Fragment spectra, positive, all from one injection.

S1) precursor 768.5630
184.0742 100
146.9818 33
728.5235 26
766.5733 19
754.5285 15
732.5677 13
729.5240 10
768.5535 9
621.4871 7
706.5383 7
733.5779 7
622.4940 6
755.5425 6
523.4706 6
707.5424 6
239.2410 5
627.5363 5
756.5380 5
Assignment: Tentative composition C40H81NO10P+. The selected precursor is its M+2 isotope peak. Retention 16.1 min.

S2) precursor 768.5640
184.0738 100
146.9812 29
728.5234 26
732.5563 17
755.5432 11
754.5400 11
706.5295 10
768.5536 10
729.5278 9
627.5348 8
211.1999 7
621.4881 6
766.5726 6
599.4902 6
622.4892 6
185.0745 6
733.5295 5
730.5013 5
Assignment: Tentative composition C40H81NO10P+. The selected precursor is its M+2 isotope peak. Retention 16.1 min.

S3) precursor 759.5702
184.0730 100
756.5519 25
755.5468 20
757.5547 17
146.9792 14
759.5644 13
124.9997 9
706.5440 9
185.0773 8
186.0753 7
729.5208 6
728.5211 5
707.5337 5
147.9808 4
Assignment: Probably PC 34:2, C42H80NO8P, as [M+H]+. The selected precursor is its M+1 isotope peak. (p = 0.78). Retention 16.2 min.

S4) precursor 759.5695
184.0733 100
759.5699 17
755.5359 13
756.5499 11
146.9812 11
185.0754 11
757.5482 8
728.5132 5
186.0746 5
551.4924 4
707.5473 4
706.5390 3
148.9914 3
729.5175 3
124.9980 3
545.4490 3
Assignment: Probably PC 34:2, C42H80NO8P, as [M+H]+. The selected precursor is its M+1 isotope peak. (p = 0.88). Retention 16.2 min.

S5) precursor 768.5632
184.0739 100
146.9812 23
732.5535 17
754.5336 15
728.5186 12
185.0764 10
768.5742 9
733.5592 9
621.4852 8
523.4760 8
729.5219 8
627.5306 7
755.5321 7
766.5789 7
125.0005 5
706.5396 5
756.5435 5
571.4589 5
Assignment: Tentatively the lipid PC 32:0;O2 (C40H80NO10P, [M+H]+). The selected precursor is its M+2 isotope peak. (p = 0.55). Retention 16.2 min.

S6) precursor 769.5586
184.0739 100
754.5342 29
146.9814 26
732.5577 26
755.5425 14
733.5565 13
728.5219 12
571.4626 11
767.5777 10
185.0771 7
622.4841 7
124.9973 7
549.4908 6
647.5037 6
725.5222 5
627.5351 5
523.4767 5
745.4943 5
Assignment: Tentative composition C43H79NO8P+. Retention 16.3 min.

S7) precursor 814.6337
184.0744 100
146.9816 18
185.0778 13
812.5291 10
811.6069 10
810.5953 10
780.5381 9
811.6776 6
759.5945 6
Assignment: Likely formula C46H88NO8P ([M+H]+, ion C46H89NO8P+). A better scan would help confirm this. (p = 0.90). Retention 16.5 min.

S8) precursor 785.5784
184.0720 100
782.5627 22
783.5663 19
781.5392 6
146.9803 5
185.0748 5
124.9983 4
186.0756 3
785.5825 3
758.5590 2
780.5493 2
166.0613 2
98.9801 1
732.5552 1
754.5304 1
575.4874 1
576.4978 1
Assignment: Tentative composition C43H82N2O8P+. This ion alone may not settle the call. (p = 0.61). Retention 16.6 min.

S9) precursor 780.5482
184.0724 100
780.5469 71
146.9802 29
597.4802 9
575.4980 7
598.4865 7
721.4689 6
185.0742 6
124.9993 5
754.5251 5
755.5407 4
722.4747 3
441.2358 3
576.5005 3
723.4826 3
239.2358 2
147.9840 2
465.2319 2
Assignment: Tentative composition C42H80NNaO8P+. (p = 0.62). Retention 16.6 min.

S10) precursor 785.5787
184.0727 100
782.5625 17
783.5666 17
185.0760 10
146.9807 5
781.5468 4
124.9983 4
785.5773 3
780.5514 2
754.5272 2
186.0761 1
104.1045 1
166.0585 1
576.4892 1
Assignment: Tentative composition C43H82N2O8P+. This ion alone may not settle the call. (p = 0.57). Retention 16.6 min.

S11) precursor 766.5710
184.0725 100
766.5734 26 C44H81NO7P+ (precursor)
146.9812 16
754.5417 14
185.0764 12
758.5670 8
124.9988 7
575.5128 5 C34H72O4P+ (C10H9NO3 lost)
597.4922 5
759.5735 4
755.5422 4
549.4906 4
764.5905 3
627.5343 3
762.6002 3
763.6088 3
576.5074 2
732.5363 2
Assignment: Ion formula C44H81NO7P+; adduct and structure open. Likely class: Glycerophospholipids. A better scan would help confirm this. (p = 0.92). Retention 16.6 min.

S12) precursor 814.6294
184.0731 100
627.5309 20
811.5930 11
146.9814 9
812.5612 9
780.5508 9
628.5344 8
758.5701 7 C42H81NO8P+ (C4H8 lost)
810.5872 7
124.9996 6
Assignment: Likely formula C46H88NO8P ([M+H]+, ion C46H89NO8P+). A better scan would help confirm this. (p = 0.92). Retention 16.8 min.

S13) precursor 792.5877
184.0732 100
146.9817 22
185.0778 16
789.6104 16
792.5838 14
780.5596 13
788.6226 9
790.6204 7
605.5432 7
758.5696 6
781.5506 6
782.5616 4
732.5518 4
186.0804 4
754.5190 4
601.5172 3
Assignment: Likely formula C46H82NO7P ([M+H]+, ion C46H83NO7P+). (p = 0.82). Retention 16.8 min.

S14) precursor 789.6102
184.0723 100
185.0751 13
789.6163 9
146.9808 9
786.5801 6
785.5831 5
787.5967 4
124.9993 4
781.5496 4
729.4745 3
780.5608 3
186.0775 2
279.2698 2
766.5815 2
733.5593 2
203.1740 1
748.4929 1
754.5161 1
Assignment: Tentative composition C43H86N2O8P+. This ion alone may not settle the call. (p = 0.57). Retention 16.9 min.

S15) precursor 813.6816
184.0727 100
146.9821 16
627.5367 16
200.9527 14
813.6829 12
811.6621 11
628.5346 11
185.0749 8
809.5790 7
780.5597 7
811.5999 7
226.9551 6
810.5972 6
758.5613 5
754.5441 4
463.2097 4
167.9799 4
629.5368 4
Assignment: Likely formula C47H93N2O6P ([M+H]+, ion C47H94N2O6P+). Likely class: Sphingolipids. (p = 0.89). Retention 17.1 min.

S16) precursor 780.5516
780.5519 100 C42H80NNaO8P+ (precursor)
184.0729 89
146.9818 39
597.4822 15
575.5045 11
598.4893 7 C33H70NNaO4P+ (C9H10O4 lost)
185.0753 5
721.4767 5 C39H71NaO8P+ (C3H9N lost)
576.5034 4
124.9984 4
754.5349 4
722.4883 4
465.2381 3
758.5558 3
441.2349 3
723.4862 2
599.5182 2
98.9850 2
Assignment: Tentative composition C42H80NNaO8P+. (p = 0.62). Retention 17.1 min.

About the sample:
Organism or sample type: Homo sapiens
Acquired on: maXis
Extract: ethyl acetate:methanol:water 2:2:1
Clinical group: cystic fibrosis
Material: lung tissue
Title: Cystic Fibrosis Human lung tissue
